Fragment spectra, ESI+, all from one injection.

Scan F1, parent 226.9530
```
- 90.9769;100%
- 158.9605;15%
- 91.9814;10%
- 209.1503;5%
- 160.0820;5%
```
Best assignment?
Reads as salt cluster ion (C3H3O6Na4+). This scan alone may not settle the call. Confidence 0.95. Observed at 10.2 min.

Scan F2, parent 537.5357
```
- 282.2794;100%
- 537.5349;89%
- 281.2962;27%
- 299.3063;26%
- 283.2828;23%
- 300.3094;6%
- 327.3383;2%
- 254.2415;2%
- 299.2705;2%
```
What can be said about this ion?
[M+H]+ of C34H68N2O2; a weak lead is N-[2-(hexadecanoylamino)ethyl]hexadecanamide, CCCCCCCCCCCCCCCC(=O)NCCNC(=O)CCCCCCCCCCCCCCC or something close to it. Likely class: Fatty Acyls. Confidence 0.67. Observed at 10.4 min.
Peak assignments: 281.2962 C18H37N2+; 282.2794 C18H36NO+; 299.3063 C18H39N2O+; 537.5349 C34H69N2O2+ (precursor)
Candidates for C34H68N2O2 [M+H]+, with the chance of each: N-[2-(hexadecanoylamino)ethyl]hexadecanamide, CCCCCCCCCCCCCCCC(=O)NCCNC(=O)CCCCCCCCCCCCCCC (67%); something else (33%)

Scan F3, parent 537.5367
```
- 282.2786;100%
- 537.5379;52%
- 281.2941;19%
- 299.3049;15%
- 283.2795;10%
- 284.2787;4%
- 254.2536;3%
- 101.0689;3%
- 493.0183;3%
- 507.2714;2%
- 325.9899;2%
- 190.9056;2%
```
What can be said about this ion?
[M+H]+ of C34H68N2O2; a weak lead is N-[2-(hexadecanoylamino)ethyl]hexadecanamide, CCCCCCCCCCCCCCCC(=O)NCCNC(=O)CCCCCCCCCCCCCCC or something close to it. Likely class: Fatty Acyls. This scan alone may not settle the call. Confidence 0.53. Observed at 10.4 min.
Peak assignments: 281.2941 C18H37N2+; 282.2786 C18H36NO+; 299.3049 C18H39N2O+; 537.5379 C34H69N2O2+ (precursor)
Candidates for C34H68N2O2 [M+H]+, with the chance of each: N-[2-(hexadecanoylamino)ethyl]hexadecanamide, CCCCCCCCCCCCCCCC(=O)NCCNC(=O)CCCCCCCCCCCCCCC (53%); something else (47%)

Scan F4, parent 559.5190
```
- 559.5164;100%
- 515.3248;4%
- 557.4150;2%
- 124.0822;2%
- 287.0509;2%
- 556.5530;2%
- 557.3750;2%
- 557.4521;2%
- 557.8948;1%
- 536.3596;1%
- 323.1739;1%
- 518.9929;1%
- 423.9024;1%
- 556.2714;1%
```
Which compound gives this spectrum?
Ion formula probably C34H68N2NaO2+. Another ion of the same compound would help confirm this. Observed at 10.4 min.

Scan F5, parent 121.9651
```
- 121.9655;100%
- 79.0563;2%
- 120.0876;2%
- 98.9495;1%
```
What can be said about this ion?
Likely inorganic or metal-containing ion. This scan alone may not settle the call. Confidence 0.75. Observed at 10.4 min.

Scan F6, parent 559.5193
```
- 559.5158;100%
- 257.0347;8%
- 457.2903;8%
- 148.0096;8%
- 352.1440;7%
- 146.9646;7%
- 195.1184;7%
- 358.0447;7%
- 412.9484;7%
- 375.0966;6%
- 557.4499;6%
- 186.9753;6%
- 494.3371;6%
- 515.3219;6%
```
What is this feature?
Ion formula probably C34H68N2NaO2+. Another ion of the same compound would help confirm this. Observed at 10.4 min.

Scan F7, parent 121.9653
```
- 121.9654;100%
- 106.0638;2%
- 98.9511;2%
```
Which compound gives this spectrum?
Likely inorganic or metal-containing ion. This scan alone may not settle the call. Confidence 0.69. Observed at 10.4 min.

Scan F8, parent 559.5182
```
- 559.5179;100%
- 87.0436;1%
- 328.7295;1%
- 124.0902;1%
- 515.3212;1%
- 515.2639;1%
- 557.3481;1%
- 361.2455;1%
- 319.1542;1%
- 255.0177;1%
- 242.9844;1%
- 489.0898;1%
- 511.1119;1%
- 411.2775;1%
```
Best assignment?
Ion formula probably C34H68N2NaO2+. Another ion of the same compound would help confirm this. Observed at 10.4 min.

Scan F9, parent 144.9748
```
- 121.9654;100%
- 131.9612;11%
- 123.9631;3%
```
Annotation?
Likely inorganic or metal-containing ion. Confidence 0.80. Observed at 10.4 min.

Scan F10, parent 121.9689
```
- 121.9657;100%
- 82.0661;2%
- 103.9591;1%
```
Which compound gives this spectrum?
Likely inorganic or metal-containing ion. This scan alone may not settle the call. Confidence 0.61. Observed at 10.2 min.

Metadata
Species: Homo sapiens
MS platform: maXis
Study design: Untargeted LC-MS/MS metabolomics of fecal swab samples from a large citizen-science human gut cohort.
Clinical group: unhealthy (not otherwise specified)
Extract: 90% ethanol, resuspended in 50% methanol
Material: feces
Title: AmericanGut3K dataset
